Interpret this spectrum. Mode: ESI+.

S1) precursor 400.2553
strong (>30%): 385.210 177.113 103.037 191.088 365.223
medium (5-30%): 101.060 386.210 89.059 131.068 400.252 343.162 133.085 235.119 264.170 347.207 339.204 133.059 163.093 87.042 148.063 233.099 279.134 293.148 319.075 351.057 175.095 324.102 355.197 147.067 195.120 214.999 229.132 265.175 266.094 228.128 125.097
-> Low-mass fragments fit 101.060 C5H9O2+, 89.059 C4H9O2+. Often a marker: 89.059 (polyethylene glycol unit); isomers are possible. It comes off at 2.5 min.

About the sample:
Sample origin: Homo sapiens
MS platform: maXis
Study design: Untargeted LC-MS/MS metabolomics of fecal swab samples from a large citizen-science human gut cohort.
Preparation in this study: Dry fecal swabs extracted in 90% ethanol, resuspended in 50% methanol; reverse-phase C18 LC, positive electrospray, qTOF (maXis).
Clinical group: healthy
Extract: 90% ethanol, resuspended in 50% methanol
Material: feces
Data set: AmericanGut3K dataset
